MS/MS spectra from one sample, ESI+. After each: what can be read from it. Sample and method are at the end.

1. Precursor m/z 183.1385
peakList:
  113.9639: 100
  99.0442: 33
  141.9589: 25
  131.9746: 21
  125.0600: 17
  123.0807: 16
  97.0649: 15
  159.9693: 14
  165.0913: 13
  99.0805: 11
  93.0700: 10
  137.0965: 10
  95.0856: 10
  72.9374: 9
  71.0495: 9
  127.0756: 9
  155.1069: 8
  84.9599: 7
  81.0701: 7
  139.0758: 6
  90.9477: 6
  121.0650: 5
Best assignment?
Best ion formula, uncertain: C11H19O2+. Another ion of the same compound would help confirm this. Some main peaks are unassigned, so the spectrum may be mixed. Eluted at 2.3 min.

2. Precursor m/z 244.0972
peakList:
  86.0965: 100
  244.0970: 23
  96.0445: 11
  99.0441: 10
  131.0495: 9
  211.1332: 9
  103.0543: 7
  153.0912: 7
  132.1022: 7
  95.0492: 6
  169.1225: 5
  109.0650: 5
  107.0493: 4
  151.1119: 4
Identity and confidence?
Best ion formula, uncertain: C14H14NO3+. Eluted at 2.3 min.

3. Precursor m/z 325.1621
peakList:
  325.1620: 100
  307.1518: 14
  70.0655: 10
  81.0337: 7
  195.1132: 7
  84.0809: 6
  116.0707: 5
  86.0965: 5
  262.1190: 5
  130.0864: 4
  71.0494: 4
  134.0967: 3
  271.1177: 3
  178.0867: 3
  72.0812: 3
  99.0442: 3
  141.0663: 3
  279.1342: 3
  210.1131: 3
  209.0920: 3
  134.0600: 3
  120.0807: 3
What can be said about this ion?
Best ion formula, uncertain: C13H21N6O4+. A better scan would help confirm this. Eluted at 2.4 min.
Fragment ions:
70.0655 = C4H8N+
71.0494 = C4H7O+
72.0812 = C4H10N+
81.0337 = C5H5O+
84.0809 = C5H10N+
86.0965 = C5H12N+
99.0442 = C5H7O2+
116.0707 = C5H10NO2+
120.0807 = C8H10N+
130.0864 = C6H12NO2+
134.0600 = C8H8NO+
134.0967 = C9H12N+
141.0663 = C6H9N2O2+
178.0867 = C10H12NO2+
195.1132 = C10H15N2O2+
209.0920 = C10H13N2O3+
279.1342 = C12H17N5O3+•
307.1518 = C13H19N6O3+ (loss of H2O)
325.1620 = C13H21N6O4+ precursor

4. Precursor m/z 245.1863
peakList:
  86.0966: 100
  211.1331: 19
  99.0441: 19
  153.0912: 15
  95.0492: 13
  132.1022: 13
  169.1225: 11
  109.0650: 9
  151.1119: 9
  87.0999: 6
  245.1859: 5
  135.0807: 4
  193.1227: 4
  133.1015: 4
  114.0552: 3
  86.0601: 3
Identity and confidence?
Ion C12H25N2O3+, likely [M+H]+ of C12H24N2O3; structure open. Likely class: Carboxylic acids and derivatives. A better scan would help confirm this. Eluted at 2.3 min.
Ranked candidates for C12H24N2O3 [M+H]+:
20% Leucylleucine, CC(C)CC(N)C(=O)NC(CC(C)C)C(=O)O
9% H-Leu-Ile-OH, CCC(C)C(NC(=O)C(N)CC(C)C)C(=O)O
4% H-Ile-Leu-OH, CCC(C)C(N)C(=O)NC(CC(C)C)C(=O)O
67% something else
Fragment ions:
86.0966 = C5H12N+
95.0492 = C6H7O+
99.0441 = C5H7O2+
109.0650 = C7H9O+
132.1022 = C6H14NO2+
135.0807 = C9H11O+
151.1119 = C10H15O+ (loss of C2H10N2O2)
153.0912 = C9H13O2+ (loss of C3H12N2O)
169.1225 = C10H17O2+ (loss of C2H8N2O)
245.1859 = C12H25N2O3+ precursor

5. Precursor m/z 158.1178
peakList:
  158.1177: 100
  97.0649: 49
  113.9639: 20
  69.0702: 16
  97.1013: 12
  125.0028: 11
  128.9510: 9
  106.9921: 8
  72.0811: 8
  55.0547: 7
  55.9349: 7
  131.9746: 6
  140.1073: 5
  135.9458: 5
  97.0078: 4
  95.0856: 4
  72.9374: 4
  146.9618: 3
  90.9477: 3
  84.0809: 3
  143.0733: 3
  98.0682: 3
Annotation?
Ion C8H16NO2+, likely [M+H]+ of C8H15NO2; structure open. A better scan would help confirm this. Eluted at 2.2 min.
Fragment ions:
55.0547 = C4H7+
69.0702 = C5H9+ (loss of C3H7NO2)
72.0811 = C4H10N+ (loss of C4H6O2)
84.0809 = C5H10N+ (loss of C3H6O2)
95.0856 = C7H11+ (loss of CH5NO2)
97.0649 = C6H9O+ (loss of C2H7NO)
97.1013 = C7H13+ (loss of CH3NO2)
140.1073 = C8H14NO+ (loss of H2O)
158.1177 = C8H16NO2+ precursor

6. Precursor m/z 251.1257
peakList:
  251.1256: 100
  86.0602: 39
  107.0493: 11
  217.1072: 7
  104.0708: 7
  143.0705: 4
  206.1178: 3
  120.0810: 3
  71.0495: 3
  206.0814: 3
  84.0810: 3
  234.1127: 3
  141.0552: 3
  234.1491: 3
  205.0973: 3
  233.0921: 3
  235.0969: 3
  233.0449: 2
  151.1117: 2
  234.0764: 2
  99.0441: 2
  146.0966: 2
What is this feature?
Composition C12H20NaO4+; not identified further. Another ion of the same compound would help confirm this. Eluted at 2.2 min.

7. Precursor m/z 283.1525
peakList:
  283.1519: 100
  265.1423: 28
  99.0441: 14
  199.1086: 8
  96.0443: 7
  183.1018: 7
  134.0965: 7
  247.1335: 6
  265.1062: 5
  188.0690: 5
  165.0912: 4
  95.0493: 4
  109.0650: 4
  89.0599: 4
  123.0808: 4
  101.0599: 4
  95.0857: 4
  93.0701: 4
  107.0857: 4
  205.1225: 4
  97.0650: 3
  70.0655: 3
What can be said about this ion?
Losses from the precursor: H2O to 265.1423. Small ions: 134.0965 C9H12N+, 123.0808 C8H11O+, 109.0650 C7H9O+, 107.0857 C8H11+, 101.0599 C5H9O2+, 99.0441 C5H7O2+, 97.0650 C6H9O+, 96.0443 C5H6NO+, 95.0857 C7H11+, 95.0493 C6H7O+, 93.0701 C7H9+, 89.0599 C4H9O2+, 70.0655 C4H8N+. Formula: undetermined. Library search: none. Eluted at 2.3 min.

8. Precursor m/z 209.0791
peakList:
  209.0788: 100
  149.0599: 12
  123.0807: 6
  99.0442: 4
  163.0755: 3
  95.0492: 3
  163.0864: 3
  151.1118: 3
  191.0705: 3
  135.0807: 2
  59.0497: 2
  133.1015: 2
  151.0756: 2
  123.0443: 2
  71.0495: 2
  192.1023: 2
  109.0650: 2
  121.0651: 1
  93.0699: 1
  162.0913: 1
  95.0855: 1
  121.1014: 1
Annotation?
Ion C9H14NaO4+, likely [M+Na]+ of C9H14O4; structure open. Another ion of the same compound would help confirm this. Eluted at 2.3 min.
Fragment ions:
59.0497 = C3H7O+
71.0495 = C4H7O+
93.0699 = C7H9+
95.0492 = C6H7O+
95.0855 = C7H11+
99.0442 = C5H7O2+
109.0650 = C7H9O+
121.0651 = C8H9O+ (loss of CH5NaO3)
123.0443 = C7H7O2+ (loss of C2H7NaO2)
123.0807 = C8H11O+ (loss of CH3NaO3)
135.0807 = C9H11O+ (loss of H3NaO3)
149.0599 = C9H9O2+ (loss of H5NaO2)
151.0756 = C9H11O2+ (loss of H3NaO2)
209.0788 = C9H14NaO4+ precursor

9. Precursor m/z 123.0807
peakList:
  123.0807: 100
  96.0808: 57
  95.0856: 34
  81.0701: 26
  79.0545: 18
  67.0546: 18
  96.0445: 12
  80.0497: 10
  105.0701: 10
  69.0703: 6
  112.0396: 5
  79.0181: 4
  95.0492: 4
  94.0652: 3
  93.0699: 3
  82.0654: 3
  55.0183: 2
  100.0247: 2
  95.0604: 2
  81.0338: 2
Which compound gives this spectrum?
Ion C8H11O+, likely [M+H]+ of C8H10O; structure open. Eluted at 2.3 min.
Fragment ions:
55.0183 = C3H3O+ (loss of C5H8)
67.0546 = C5H7+ (loss of C3H4O)
69.0703 = C5H9+ (loss of C3H2O)
79.0181 = C5H3O+ (loss of C3H8)
79.0545 = C6H7+ (loss of C2H4O)
81.0701 = C6H9+ (loss of C2H2O)
93.0699 = C7H9+ (loss of CH2O)
95.0492 = C6H7O+ (loss of C2H4)
95.0856 = C7H11+ (loss of CO)
105.0701 = C8H9+ (loss of H2O)
123.0807 = C8H11O+ precursor

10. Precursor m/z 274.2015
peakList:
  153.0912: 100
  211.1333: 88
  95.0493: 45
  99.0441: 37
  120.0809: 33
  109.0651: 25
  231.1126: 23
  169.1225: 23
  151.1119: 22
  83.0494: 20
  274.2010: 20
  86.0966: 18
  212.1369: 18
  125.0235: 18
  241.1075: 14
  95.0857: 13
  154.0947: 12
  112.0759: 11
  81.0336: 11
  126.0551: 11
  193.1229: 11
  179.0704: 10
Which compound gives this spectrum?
Best ion formula, uncertain: C14H28NO4+. Eluted at 2.3 min.
Fragment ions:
81.0336 = C5H5O+
83.0494 = C5H7O+
95.0493 = C6H7O+
95.0857 = C7H11+
99.0441 = C5H7O2+
109.0651 = C7H9O+
125.0235 = C6H5O3+
169.1225 = C10H17O2+
193.1229 = C12H17O2+ (loss of C2H11NO2)
211.1333 = C12H19O3+ (loss of C2H9NO)
274.2010 = C14H28NO4+ precursor

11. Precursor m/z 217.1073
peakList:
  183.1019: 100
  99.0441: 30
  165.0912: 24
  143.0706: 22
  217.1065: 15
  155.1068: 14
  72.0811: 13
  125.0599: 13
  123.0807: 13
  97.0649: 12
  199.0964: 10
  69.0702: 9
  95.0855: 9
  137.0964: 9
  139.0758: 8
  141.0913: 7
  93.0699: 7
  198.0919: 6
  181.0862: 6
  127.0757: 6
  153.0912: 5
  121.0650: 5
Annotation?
Composition C10H17O5+; not identified further. Eluted at 2.2 min.

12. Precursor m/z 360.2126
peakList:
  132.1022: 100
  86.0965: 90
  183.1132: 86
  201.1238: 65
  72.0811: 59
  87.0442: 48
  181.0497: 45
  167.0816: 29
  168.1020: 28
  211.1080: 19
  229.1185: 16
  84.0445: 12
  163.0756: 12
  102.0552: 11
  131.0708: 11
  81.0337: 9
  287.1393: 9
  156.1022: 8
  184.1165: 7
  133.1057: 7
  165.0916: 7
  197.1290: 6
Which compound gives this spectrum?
Ion C16H30N3O6+, likely [M+H]+ of C16H29N3O6; structure open. Eluted at 2.2 min.
Ranked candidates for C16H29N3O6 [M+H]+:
9% Glu-Val-Leu, CC(C)CC(NC(=O)C(NC(=O)C(N)CCC(=O)O)C(C)C)C(=O)O
3% Glu-Val-Ile, CCC(C)C(NC(=O)C(NC(=O)C(N)CCC(=O)O)C(C)C)C(=O)O
88% something else
Fragment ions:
72.0811 = C4H10N+
81.0337 = C5H5O+
84.0445 = C4H6NO+
86.0965 = C5H12N+
87.0442 = C4H7O2+
102.0552 = C4H8NO2+
131.0708 = C6H11O3+
132.1022 = C6H14NO2+
156.1022 = C8H14NO2+
163.0756 = C10H11O2+
165.0916 = C10H13O2+
167.0816 = C8H11N2O2+
168.1020 = C9H14NO2+
181.0497 = C9H9O4+
183.1132 = C9H15N2O2+
197.1290 = C10H17N2O2+
201.1238 = C9H17N2O3+
211.1080 = C10H15N2O3+
229.1185 = C10H17N2O4+

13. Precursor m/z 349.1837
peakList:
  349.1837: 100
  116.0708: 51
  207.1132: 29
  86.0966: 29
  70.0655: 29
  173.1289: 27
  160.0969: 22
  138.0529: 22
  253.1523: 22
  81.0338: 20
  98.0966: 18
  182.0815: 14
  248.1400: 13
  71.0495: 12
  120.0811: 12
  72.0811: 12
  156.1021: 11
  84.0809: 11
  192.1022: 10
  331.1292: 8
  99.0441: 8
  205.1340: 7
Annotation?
Small ions: 173.1289 C8H17N2O2+, 160.0969 C7H14NO3+, 156.1021 C8H14NO2+, 120.0811 C8H10N+, 116.0708 C5H10NO2+, 99.0441 C5H7O2+, 98.0966 C6H12N+, 86.0966 C5H12N+, 84.0809 C5H10N+, 81.0338 C5H5O+, 72.0811 C4H10N+, 71.0495 C4H7O+, 70.0655 C4H8N+. Possible markers: 120.0811 (phenylalanine immonium), 86.0966 (leucine or isoleucine immonium), 84.0809 (lysine or pipecolate immonium). Formula: undetermined. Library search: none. Eluted at 2.3 min.

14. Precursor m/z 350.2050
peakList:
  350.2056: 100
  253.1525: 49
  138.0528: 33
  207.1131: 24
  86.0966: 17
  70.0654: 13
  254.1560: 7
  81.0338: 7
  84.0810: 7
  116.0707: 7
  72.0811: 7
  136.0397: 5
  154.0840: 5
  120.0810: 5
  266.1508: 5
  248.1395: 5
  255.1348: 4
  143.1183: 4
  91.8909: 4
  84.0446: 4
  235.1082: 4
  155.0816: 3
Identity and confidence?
Ion C16H29N3NaO4+, likely [M+Na]+ of C16H29N3O4; structure open. Eluted at 2.2 min.
Fragment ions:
70.0654 = C4H8N+
72.0811 = C4H10N+
81.0338 = C5H5O+
84.0446 = C4H6NO+
84.0810 = C5H10N+
86.0966 = C5H12N+
116.0707 = C5H10NO2+
120.0810 = C8H10N+
136.0397 = C7H6NO2+
138.0528 = C5H9NNaO2+
143.1183 = C7H15N2O+
154.0840 = C6H13NNaO2+
155.0816 = C7H11N2O2+
207.1131 = C11H15N2O2+
248.1395 = C13H18N3O2+
253.1525 = C11H22N2NaO3+ (loss of C5H7NO)
255.1348 = C12H19N2O4+ (loss of C4H10NNa)
266.1508 = C13H20N3O3+ (loss of C3H9NaO)
350.2056 = C16H29N3NaO4+ precursor

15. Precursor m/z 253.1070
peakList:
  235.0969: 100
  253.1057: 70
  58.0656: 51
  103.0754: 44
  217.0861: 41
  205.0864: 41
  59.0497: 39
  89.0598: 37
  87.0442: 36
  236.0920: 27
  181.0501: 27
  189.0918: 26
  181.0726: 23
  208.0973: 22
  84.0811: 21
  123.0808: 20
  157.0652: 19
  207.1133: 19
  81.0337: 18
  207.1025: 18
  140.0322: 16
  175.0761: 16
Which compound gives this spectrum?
Losses from the precursor: H2O to 235.0969, 2 H2O to 217.0861, CH2O2 to 207.1025, CH2O2 + H2O to 189.0918. Small ions: 123.0808 C8H11O+, 103.0754 C5H11O2+, 89.0598 C4H9O2+, 87.0442 C4H7O2+, 84.0811 C5H10N+, 81.0337 C5H5O+, 59.0497 C3H7O+, 58.0656 C3H8N+. Possible markers: 89.0598 (polyethylene glycol unit), 84.0811 (lysine or pipecolate immonium). Formula: undetermined. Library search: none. Eluted at 2.2 min.

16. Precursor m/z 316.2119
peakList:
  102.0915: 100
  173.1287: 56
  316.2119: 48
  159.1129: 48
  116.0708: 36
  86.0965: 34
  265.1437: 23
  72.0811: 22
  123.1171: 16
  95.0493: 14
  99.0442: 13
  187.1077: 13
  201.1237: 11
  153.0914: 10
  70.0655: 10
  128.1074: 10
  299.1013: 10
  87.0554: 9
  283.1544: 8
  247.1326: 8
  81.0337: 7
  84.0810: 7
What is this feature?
Ion C16H30NO5+, likely [M+H]+ of C16H29NO5; structure open. A better scan would help confirm this. Eluted at 2.2 min.
Ranked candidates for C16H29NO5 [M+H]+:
11% COC(=O)CCC(=O)OCCN1C(C)(C)CC(O)CC1(C)C
89% something else
Fragment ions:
70.0655 = C4H8N+
72.0811 = C4H10N+
81.0337 = C5H5O+
84.0810 = C5H10N+
86.0965 = C5H12N+
95.0493 = C6H7O+
99.0442 = C5H7O2+
102.0915 = C5H12NO+
116.0708 = C5H10NO2+
123.1171 = C9H15+
128.1074 = C7H14NO+
153.0914 = C9H13O2+
316.2119 = C16H30NO5+ precursor

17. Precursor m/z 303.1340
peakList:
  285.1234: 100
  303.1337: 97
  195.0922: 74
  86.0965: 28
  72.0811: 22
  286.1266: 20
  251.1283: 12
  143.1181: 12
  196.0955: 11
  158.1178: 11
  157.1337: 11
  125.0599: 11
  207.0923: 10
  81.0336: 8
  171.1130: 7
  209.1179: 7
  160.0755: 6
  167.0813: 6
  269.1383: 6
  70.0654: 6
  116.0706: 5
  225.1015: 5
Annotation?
[M+H]+ of C16H18N2O4; best candidate, uncertain: Aspergillspin B, OCC(O)C(O)CC(O)c1nccc2c1[nH]c1ccccc12. Eluted at 2.3 min.
Ranked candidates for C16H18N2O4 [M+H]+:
60% Aspergillspin B, OCC(O)C(O)CC(O)c1nccc2c1[nH]c1ccccc12
40% something else
Fragment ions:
70.0654 = C4H8N+
72.0811 = C4H10N+
81.0336 = C5H5O+
86.0965 = C5H12N+
116.0706 = C5H10NO2+
125.0599 = C7H9O2+
160.0755 = C10H10NO+
167.0813 = C8H11N2O2+
171.1130 = C8H15N2O2+
195.0922 = C13H11N2+
207.0923 = C14H11N2+ (loss of C2H8O4)
209.1179 = C12H17O3+ (loss of C4H2N2O)
285.1234 = C16H17N2O3+ (loss of H2O)
303.1337 = C16H19N2O4+ precursor

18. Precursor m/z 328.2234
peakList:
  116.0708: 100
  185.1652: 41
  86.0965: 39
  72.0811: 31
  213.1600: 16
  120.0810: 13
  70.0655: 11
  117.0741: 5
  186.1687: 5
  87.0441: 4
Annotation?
Tentatively Leu-Val-Pro, CC(C)CC(N)C(=O)NC(C(=O)N1CCCC1C(=O)O)C(C)C or a related isomer (C16H29N3O4, [M+H]+). Likely class: Carboxylic acids and derivatives. Eluted at 2.2 min.
Ranked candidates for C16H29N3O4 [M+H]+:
10% Ile-Val-Pro, CCC(C)C(N)C(=O)NC(C(=O)N1CCCC1C(=O)O)C(C)C
8% Val-Ile-Pro, CCC(C)C(NC(=O)C(N)C(C)C)C(=O)N1CCCC1C(=O)O
6% Leu-Val-Pro, CC(C)CC(N)C(=O)NC(C(=O)N1CCCC1C(=O)O)C(C)C
4% Val-Leu-Pro, CC(C)CC(NC(=O)C(N)C(C)C)C(=O)N1CCCC1C(=O)O
72% something else
Fragment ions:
70.0655 = C4H8N+
72.0811 = C4H10N+
86.0965 = C5H12N+
87.0441 = C4H7O2+
116.0708 = C5H10NO2+
120.0810 = C8H10N+
185.1652 = C10H21N2O+
213.1600 = C11H21N2O2+

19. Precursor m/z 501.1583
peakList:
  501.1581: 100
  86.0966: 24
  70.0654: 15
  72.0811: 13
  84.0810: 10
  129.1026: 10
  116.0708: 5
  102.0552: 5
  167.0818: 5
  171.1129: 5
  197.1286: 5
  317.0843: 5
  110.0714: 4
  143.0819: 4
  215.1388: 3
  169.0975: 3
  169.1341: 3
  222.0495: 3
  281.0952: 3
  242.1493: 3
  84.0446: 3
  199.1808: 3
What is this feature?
Small ions: 171.1129 C8H15N2O2+, 169.1341 C9H17N2O+, 169.0975 C8H13N2O2+, 167.0818 C8H11N2O2+, 143.0819 C6H11N2O2+, 129.1026 C6H13N2O+, 116.0708 C5H10NO2+, 110.0714 C5H8N3+, 102.0552 C4H8NO2+, 86.0966 C5H12N+, 84.0810 C5H10N+, 84.0446 C4H6NO+, 72.0811 C4H10N+, 70.0654 C4H8N+. Possible markers: 110.0714 (histidine immonium), 86.0966 (leucine or isoleucine immonium), 84.0810 (lysine or pipecolate immonium). Formula: undetermined. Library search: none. Eluted at 2.2 min.

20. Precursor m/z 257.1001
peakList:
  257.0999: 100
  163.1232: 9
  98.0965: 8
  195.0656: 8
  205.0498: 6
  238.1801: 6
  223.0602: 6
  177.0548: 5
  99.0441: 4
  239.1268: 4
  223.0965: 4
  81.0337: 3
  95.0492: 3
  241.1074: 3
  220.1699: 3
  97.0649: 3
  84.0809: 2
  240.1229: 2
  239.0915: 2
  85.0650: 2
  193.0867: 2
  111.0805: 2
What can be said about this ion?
Small ions: 111.0805 C7H11O+, 99.0441 C5H7O2+, 98.0965 C6H12N+, 97.0649 C6H9O+, 95.0492 C6H7O+, 85.0650 C5H9O+, 84.0809 C5H10N+, 81.0337 C5H5O+. Possible markers: 84.0809 (lysine or pipecolate immonium). Formula: undetermined. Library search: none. Eluted at 2.2 min.

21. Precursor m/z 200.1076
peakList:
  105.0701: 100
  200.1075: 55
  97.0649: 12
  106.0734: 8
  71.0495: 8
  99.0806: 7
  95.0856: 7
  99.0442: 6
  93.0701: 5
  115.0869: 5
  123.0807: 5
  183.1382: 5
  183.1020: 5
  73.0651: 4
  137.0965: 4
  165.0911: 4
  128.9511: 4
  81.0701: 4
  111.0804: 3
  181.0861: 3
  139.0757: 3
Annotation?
Best ion formula, uncertain: C13H14NO+. This spectrum alone may not be enough to confirm it. Eluted at 2.3 min.
Ranked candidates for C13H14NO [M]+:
11% 1-(2-phenylethyl)pyridin-1-ium-3-ol, Oc1ccc[n+](CCc2ccccc2)c1
10% 1-[(3-methylphenyl)methyl]pyridin-1-ium-3-ol, Cc1cccc(C[n+]2cccc(O)c2)c1
3% 1-[(2-methylphenyl)methyl]pyridin-1-ium-3-ol, Cc1ccccc1C[n+]1cccc(O)c1
76% something else
Fragment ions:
71.0495 = C4H7O+
73.0651 = C4H9O+
93.0701 = C7H9+
95.0856 = C7H11+
97.0649 = C6H9O+
105.0701 = C8H9+ (loss of C5H5NO)
123.0807 = C8H11O+ (loss of C5H3N)
200.1075 = C13H14NO+ precursor

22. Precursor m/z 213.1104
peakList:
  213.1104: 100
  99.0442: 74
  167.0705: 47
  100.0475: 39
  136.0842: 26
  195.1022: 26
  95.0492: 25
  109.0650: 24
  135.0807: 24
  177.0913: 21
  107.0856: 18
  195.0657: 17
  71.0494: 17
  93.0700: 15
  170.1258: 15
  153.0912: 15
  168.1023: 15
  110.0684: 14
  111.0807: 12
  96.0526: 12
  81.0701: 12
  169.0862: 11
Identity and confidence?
Ion C9H18NaO4+, likely [M+Na]+ of C9H18O4; structure open. Another ion of the same compound would help confirm this. Eluted at 2.2 min.
Fragment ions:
71.0494 = C4H7O+
81.0701 = C6H9+
93.0700 = C7H9+
95.0492 = C6H7O+
99.0442 = C5H7O2+
107.0856 = C8H11+
109.0650 = C7H9O+
111.0807 = C7H11O+
135.0807 = C9H11O+ (loss of H7NaO3)
153.0912 = C9H13O2+ (loss of H5NaO2)
213.1104 = C9H18NaO4+ precursor

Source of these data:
Organism: Homo sapiens
Mass spectrometer: Q Exactive
Study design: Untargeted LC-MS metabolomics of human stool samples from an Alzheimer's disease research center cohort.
Sample metadata: material: stool
Title: U19 Stanford ADRC Samples
